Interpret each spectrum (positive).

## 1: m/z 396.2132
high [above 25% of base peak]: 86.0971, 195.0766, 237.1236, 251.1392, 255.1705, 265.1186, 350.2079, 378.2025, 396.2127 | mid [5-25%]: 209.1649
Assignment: Best ion formula, uncertain: C19H30N3O6+. This scan alone may not settle the call. Retention 293 s.
Peaks: 396.2127 precursor | 378.2025 C19H28N3O5+ loss of H2O | 350.2079 C18H28N3O4+ loss of CH2O2 | 265.1186 C13H17N2O4+ | 255.1705 C13H23N2O3+ | 251.1392 C13H19N2O3+ | 237.1236 C12H17N2O3+ | 209.1649 C12H21N2O+ | 195.0766 C9H11N2O3+ | 86.0971 C5H12N+

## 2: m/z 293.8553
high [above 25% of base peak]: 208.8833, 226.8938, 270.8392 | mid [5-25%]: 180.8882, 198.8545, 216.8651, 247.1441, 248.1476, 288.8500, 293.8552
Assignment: Reads as inorganic or metal-containing ion. Retention 338 s.

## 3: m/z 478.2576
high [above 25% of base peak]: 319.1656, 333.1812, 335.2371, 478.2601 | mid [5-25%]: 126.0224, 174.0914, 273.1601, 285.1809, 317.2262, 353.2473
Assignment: C24H36N3O7+; most likely C24H35N3O7 as [M+H]+. No structure assigned. This scan alone may not settle the call. Retention 325 s.
Peaks: 478.2601 precursor | 353.2473 C22H31N3O+• | 335.2371 C22H29N3+• | 333.1812 C18H25N2O4+ | 319.1656 C17H23N2O4+ | 285.1809 C14H25N2O4+ | 273.1601 C16H21N2O2+ | 174.0914 C11H12NO+

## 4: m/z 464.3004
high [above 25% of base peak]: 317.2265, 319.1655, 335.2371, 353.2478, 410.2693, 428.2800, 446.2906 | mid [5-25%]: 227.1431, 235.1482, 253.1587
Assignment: Tentatively 7-oxo-glycodeoxycholate, CC(CCC(=O)NCC(=O)O)C1CCC2C3C(=O)CC4CC(O)CCC4(C)C3CC(O)C12C or a related isomer (C26H41NO6, [M+H]+). Retention 304 s.
Structure candidates for C26H41NO6 [M+H]+, most likely first: 7-oxo-glycodeoxycholate, CC(CCC(=O)NCC(=O)O)C1CCC2C3C(=O)CC4CC(O)CCC4(C)C3CC(O)C12C (40%) | not listed (60%)
Peaks: 446.2906 C26H40NO5+ loss of H2O | 428.2800 C26H38NO4+ loss of 2 H2O | 410.2693 C26H36NO3+ loss of 3 H2O | 353.2478 C24H33O2+ | 335.2371 C24H31O+ | 317.2265 C24H29+ | 253.1587 C18H21O+ | 235.1482 C18H19+ | 227.1431 C16H19O+

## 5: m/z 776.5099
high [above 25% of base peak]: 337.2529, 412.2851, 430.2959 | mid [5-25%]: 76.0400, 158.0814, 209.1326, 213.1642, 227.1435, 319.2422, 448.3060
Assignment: Small ions: 158.0814 C7H12NO3+, 76.0400 C2H6NO2+. No confident formula. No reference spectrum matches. Retention 323 s.

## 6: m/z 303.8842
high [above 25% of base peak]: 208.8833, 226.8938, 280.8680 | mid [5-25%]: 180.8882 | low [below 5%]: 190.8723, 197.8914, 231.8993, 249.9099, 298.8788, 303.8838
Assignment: Reads as inorganic or metal-containing ion. Retention 338 s.

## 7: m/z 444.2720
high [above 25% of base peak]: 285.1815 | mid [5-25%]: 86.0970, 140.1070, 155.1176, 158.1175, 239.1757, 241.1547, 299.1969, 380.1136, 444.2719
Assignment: C21H38N3O7+; most likely C21H37N3O7 as [M+H]+. No structure assigned. Class: Carboxylic acids and derivatives. Retention 335 s.
Peaks: 444.2719 precursor | 299.1969 C15H27N2O4+ | 285.1815 C14H25N2O4+ | 241.1547 C12H21N2O3+ | 239.1757 C13H23N2O2+ | 158.1175 C8H16NO2+ | 155.1176 C8H15N2O+ | 140.1070 C8H14NO+ | 86.0970 C5H12N+

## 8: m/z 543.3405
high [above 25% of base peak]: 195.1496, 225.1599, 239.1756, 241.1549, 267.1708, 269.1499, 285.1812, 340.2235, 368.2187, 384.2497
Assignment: Best ion formula, uncertain: C26H47N4O8+. Retention 325 s.
Peaks: 384.2497 C19H34N3O5+ | 368.2187 C18H30N3O5+ | 340.2235 C17H30N3O4+ | 285.1812 C14H25N2O4+ | 269.1499 C13H21N2O4+ | 267.1708 C14H23N2O3+ | 241.1549 C12H21N2O3+ | 239.1756 C13H23N2O2+ | 225.1599 C12H21N2O2+ | 195.1496 C11H19N2O+

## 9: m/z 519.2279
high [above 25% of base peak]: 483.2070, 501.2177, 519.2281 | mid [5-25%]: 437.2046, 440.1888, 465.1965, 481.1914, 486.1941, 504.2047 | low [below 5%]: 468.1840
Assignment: Mass differences fit H2O to 501.2177, 2 H2O to 483.2070, 3 H2O to 465.1965. Tentative formulas, best first: C33H31N2O4+ (score 0.77, explains 93%); C19H36N4NaO11+ (score 0.13, explains 96%); C25H35N4O6S+ (score 0.10, explains 96%). Top candidate: [M+H]+ of C33H30N2O4. If C33H31N2O4+: fragments: 501.2177 C33H29N2O3+, 483.2070 C33H27N2O2+, 465.1965 C33H25N2O+. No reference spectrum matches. Retention 320 s.

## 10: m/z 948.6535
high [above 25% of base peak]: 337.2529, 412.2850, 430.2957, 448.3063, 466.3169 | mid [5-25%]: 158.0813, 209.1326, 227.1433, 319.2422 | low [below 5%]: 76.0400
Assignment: [2M+NH4]+ of C26H43NO6; best candidate, uncertain: glycocholic acid, CC(CCC(=O)NCC(=O)O)C1CCC2C3C(O)CC4CC(O)CCC4(C)C3CC(O)C12C. Another ion of the same compound would help confirm this. Retention 322 s.
Peaks: 466.3169 C26H44NO6+ | 448.3063 C26H42NO5+ | 430.2957 C26H40NO4+ | 412.2850 C26H38NO3+ | 337.2529 C24H33O+ | 319.2422 C24H31+ | 227.1433 C16H19O+ | 209.1326 C16H17+ | 158.0813 C7H12NO3+ | 76.0400 C2H6NO2+

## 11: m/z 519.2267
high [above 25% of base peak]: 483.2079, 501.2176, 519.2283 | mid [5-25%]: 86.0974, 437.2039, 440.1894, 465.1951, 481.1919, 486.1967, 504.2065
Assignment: Mass differences fit H2O to 501.2176. Tentative formulas, best first: C33H31N2O4+ (score 0.42, explains 82%). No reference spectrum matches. Retention 341 s.

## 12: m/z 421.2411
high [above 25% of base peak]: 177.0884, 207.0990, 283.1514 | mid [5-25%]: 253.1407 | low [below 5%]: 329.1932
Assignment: Likely COCOCN(COC)c1nc(N(COC)COC)nc(N(COC)COC)n1 (C16H32N6O7, [M+H]+). Retention 308 s.
Structure candidates for C16H32N6O7 [M+H]+, most likely first: COCOCN(COC)c1nc(N(COC)COC)nc(N(COC)COC)n1 (76%) | not listed (24%)
Peaks: 329.1932 C13H25N6O4+ loss of C3H8O3 | 283.1514 C10H23N2O7+ | 253.1407 C9H21N2O6+ | 207.0990 C8H11N6O+ | 177.0884 C7H9N6+

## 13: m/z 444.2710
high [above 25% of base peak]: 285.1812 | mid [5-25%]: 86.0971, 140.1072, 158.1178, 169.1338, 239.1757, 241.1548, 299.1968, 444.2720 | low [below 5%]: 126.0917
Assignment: C21H38N3O7+; most likely C21H37N3O7 as [M+H]+. No structure assigned. Retention 314 s.
Peaks: 444.2720 precursor | 299.1968 C15H27N2O4+ | 285.1812 C14H25N2O4+ | 241.1548 C12H21N2O3+ | 239.1757 C13H23N2O2+ | 169.1338 C9H17N2O+ | 158.1178 C8H16NO2+ | 140.1072 C8H14NO+ | 126.0917 C7H12NO+ | 86.0971 C5H12N+

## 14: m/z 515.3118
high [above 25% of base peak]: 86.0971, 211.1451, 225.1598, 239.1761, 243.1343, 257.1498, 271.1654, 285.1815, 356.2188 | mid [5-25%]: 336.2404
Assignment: Tentative formulas, best first: C29H43N2O6+ (score 0.58, explains 100%). If C29H43N2O6+: assigned ions: 285.1815 C14H25N2O4+, 271.1654 C13H23N2O4+, 257.1498 C12H21N2O4+, 243.1343 C11H19N2O4+, 239.1761 C13H23N2O2+, 225.1598 C12H21N2O2+, 211.1451 C11H19N2O2+, 86.0971 C5H12N+. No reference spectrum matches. Retention 305 s.

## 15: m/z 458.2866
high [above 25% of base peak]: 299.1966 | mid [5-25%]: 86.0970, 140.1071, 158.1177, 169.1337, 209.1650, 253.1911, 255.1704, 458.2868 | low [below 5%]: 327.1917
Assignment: C22H40N3O7+; most likely C22H39N3O7 as [M+H]+. No structure assigned. Retention 328 s.
Peaks: 458.2868 precursor | 327.1917 C16H27N2O5+ | 299.1966 C15H27N2O4+ | 255.1704 C13H23N2O3+ | 253.1911 C14H25N2O2+ | 209.1650 C12H21N2O+ | 169.1337 C9H17N2O+ | 158.1177 C8H16NO2+ | 140.1071 C8H14NO+ | 86.0970 C5H12N+

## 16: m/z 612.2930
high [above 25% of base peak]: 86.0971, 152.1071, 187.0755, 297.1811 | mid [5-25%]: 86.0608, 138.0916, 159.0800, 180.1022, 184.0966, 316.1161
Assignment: Small ions: 152.1071 C9H14NO+, 138.0916 C8H12NO+, 86.0971 C5H12N+, 86.0608 C4H8NO+. Often a marker: 86.0971 (leucine or isoleucine immonium); isomers are possible. No confident formula. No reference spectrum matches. Retention 296 s.

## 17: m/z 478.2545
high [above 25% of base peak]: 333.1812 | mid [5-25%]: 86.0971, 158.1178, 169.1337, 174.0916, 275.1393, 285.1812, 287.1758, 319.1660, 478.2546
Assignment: Best ion formula, uncertain: C24H36N3O7+. Retention 319 s.
Peaks: 478.2546 precursor | 333.1812 C18H25N2O4+ | 319.1660 C17H23N2O4+ | 287.1758 C17H23N2O2+ | 285.1812 C14H25N2O4+ | 275.1393 C15H19N2O3+ | 174.0916 C11H12NO+ | 169.1337 C9H17N2O+ | 158.1178 C8H16NO2+ | 86.0971 C5H12N+

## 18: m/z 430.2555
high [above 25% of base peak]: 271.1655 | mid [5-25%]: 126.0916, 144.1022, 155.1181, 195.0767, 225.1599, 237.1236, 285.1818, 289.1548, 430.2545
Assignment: C20H36N3O7+; most likely C20H35N3O7 as [M+H]+. No structure assigned. Retention 316 s.
Peaks: 430.2545 precursor | 285.1818 C14H25N2O4+ | 271.1655 C13H23N2O4+ | 237.1236 C12H17N2O3+ | 225.1599 C12H21N2O2+ | 195.0767 C9H11N2O3+ | 155.1181 C8H15N2O+ | 144.1022 C7H14NO2+ | 126.0916 C7H12NO+

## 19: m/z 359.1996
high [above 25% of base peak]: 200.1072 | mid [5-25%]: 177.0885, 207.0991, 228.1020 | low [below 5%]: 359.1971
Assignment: Best ion formula, uncertain: C20H27N2O4+. Retention 318 s.
Peaks: 359.1971 precursor | 228.1020 C14H14NO2+ | 200.1072 C13H14NO+

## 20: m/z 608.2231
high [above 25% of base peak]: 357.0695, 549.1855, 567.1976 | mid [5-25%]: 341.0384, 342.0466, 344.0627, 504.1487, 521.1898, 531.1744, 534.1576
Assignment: Tentative formulas, best first: C29H35N3NaO10+ (score 0.22, explains 87%). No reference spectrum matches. Retention 337 s.

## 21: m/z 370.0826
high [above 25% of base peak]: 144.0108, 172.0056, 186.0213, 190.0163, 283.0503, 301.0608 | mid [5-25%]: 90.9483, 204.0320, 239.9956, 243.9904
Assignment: Probably not a sample metabolite as such: iron adduct ion, FeC14H22N2O6+. Retention 317 s.

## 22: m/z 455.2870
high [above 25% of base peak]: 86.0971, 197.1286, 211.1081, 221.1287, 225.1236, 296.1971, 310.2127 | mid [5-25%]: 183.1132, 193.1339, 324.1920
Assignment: Composition C22H39N4O6+; not identified further. This scan alone may not settle the call. Retention 306 s.
Peaks: 324.1920 C16H26N3O4+ | 310.2127 C16H28N3O3+ | 296.1971 C15H26N3O3+ | 225.1236 C11H17N2O3+ | 221.1287 C12H17N2O2+ | 211.1081 C10H15N2O3+ | 197.1286 C10H17N2O2+ | 193.1339 C11H17N2O+ | 183.1132 C9H15N2O2+ | 86.0971 C5H12N+

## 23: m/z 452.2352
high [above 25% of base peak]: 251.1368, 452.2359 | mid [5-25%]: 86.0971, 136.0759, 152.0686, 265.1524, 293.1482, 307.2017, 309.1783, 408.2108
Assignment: Best ion formula, uncertain: C20H35N3NaO7+. Another ion of the same compound would help confirm this. Retention 293 s.
Peaks: 452.2359 precursor | 408.2108 C18H31N3NaO6+ loss of C2H4O | 309.1783 C14H26N2NaO4+ | 307.2017 C17H27N2O3+ | 293.1482 C13H22N2NaO4+ | 265.1524 C12H22N2NaO3+ | 251.1368 C11H20N2NaO3+ | 152.0686 C6H11NNaO2+ | 136.0759 C8H10NO+ | 86.0971 C5H12N+

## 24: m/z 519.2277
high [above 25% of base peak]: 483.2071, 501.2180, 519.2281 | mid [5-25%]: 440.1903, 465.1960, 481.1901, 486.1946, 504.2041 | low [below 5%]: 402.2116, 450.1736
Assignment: Mass differences fit H2O to 501.2180, 2 H2O to 483.2071, 3 H2O to 465.1960. Tentative formulas, best first: C33H31N2O4+ (score 0.58, explains 96%). Top candidate: [M+H]+ of C33H30N2O4. If C33H31N2O4+: peaks explained: 501.2180 C33H29N2O3+, 483.2071 C33H27N2O2+, 465.1960 C33H25N2O+. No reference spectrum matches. Retention 334 s.

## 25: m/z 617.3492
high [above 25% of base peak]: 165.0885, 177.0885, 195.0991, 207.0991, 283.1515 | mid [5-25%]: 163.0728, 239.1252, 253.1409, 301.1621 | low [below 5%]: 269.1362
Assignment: Best ion formula, uncertain: C23H45N12O8+. Retention 312 s.
Structure candidates for C23H44N12O8 [M+H]+, most likely first: COCN(COC)c1nc(NCNc2nc(N(COC)COC)nc(N(COC)COC)n2)nc(N(COC)COC)n1 (21%) | not listed (79%)
Peaks: 269.1362 C10H17N6O3+ | 207.0991 C8H11N6O+ | 195.0991 C7H11N6O+ | 177.0885 C7H9N6+ | 165.0885 C6H9N6+ | 163.0728 C6H7N6+

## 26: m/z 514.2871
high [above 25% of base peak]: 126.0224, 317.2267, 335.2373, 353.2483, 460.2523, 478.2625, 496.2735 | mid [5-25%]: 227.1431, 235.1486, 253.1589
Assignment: [M+H]+ of C26H43NO7S; best candidate, uncertain: 7-oxo-taurodeoxycholate, CC(CCC(=O)NCCS(=O)(=O)O)C1CCC2C3C(=O)CC4CC(O)CCC4(C)C3CC(O)C12C. Retention 341 s.
Structure candidates for C26H43NO7S [M+H]+, most likely first: 7-oxo-taurodeoxycholate, CC(CCC(=O)NCCS(=O)(=O)O)C1CCC2C3C(=O)CC4CC(O)CCC4(C)C3CC(O)C12C (53%) | not listed (47%)
Peaks: 496.2735 C26H42NO6S+ loss of H2O | 478.2625 C26H40NO5S+ loss of 2 H2O | 460.2523 C26H38NO4S+ loss of 3 H2O | 353.2483 C24H33O2+ | 335.2373 C24H31O+ | 317.2267 C24H29+ | 253.1589 C18H21O+ | 235.1486 C18H19+ | 227.1431 C16H19O+ | 126.0224 C2H8NO3S+

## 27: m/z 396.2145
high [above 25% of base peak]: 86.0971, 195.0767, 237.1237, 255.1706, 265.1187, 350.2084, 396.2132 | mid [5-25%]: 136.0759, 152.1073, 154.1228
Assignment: Best ion formula, uncertain: C19H30N3O6+. This scan alone may not settle the call. Retention 299 s.
Peaks: 396.2132 precursor | 350.2084 C18H28N3O4+ loss of CH2O2 | 265.1187 C13H17N2O4+ | 255.1706 C13H23N2O3+ | 237.1237 C12H17N2O3+ | 195.0767 C9H11N2O3+ | 154.1228 C9H16NO+ | 152.1073 C9H14NO+ | 136.0759 C8H10NO+ | 86.0971 C5H12N+

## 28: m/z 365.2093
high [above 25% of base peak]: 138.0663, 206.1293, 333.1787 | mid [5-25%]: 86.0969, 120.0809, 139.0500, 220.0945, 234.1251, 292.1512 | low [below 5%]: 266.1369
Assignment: Small ions: 139.0500 C6H7N2O2+, 138.0663 C6H8N3O+, 120.0809 C8H10N+, 86.0969 C5H12N+. No confident formula. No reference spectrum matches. Retention 311 s.

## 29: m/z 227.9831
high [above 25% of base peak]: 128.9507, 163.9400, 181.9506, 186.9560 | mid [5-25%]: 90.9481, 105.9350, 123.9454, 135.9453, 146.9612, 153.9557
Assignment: Reads as inorganic or metal-containing ion. Retention 343 s.

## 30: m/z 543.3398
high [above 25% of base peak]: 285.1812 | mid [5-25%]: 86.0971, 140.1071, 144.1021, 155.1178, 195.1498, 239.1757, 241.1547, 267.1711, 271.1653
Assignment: Small ions: 144.1021 C7H14NO2+, 140.1071 C8H14NO+, 86.0971 C5H12N+. No confident formula. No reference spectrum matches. Retention 335 s.

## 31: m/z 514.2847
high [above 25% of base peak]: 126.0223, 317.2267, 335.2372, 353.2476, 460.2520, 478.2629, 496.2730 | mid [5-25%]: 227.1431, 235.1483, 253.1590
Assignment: [M+H]+ of C26H43NO7S; best candidate, uncertain: 7-oxo-taurodeoxycholate, CC(CCC(=O)NCCS(=O)(=O)O)C1CCC2C3C(=O)CC4CC(O)CCC4(C)C3CC(O)C12C. Retention 336 s.
Structure candidates for C26H43NO7S [M+H]+, most likely first: 7-oxo-taurodeoxycholate, CC(CCC(=O)NCCS(=O)(=O)O)C1CCC2C3C(=O)CC4CC(O)CCC4(C)C3CC(O)C12C (54%) | not listed (46%)
Peaks: 496.2730 C26H42NO6S+ loss of H2O | 478.2629 C26H40NO5S+ loss of 2 H2O | 460.2520 C26H38NO4S+ loss of 3 H2O | 353.2476 C24H33O2+ | 335.2372 C24H31O+ | 317.2267 C24H29+ | 253.1590 C18H21O+ | 235.1483 C18H19+ | 227.1431 C16H19O+ | 126.0223 C2H8NO3S+

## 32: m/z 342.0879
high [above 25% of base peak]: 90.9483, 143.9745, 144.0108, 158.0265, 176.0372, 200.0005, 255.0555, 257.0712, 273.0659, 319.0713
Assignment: Probably not a sample metabolite as such: iron adduct ion, FeC13H22N2O5+. Retention 313 s.

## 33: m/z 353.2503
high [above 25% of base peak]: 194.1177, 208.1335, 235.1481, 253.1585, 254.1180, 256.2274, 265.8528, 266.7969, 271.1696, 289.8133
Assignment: No confident formula. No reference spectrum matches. Retention 337 s.

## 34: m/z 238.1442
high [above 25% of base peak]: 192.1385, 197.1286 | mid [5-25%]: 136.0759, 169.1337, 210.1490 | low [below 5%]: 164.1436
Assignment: Mass differences fit CO to 210.1490, CH2O2 to 192.1385. Small ions: 136.0759 C8H10NO+. No confident formula. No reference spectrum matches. Retention 318 s.

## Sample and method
Acquired on: Q Exactive
Method: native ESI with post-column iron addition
Medium: iron-supplemented medium
Extract: PPL SPE, acidified to pH 2
Run type: medium control
Study: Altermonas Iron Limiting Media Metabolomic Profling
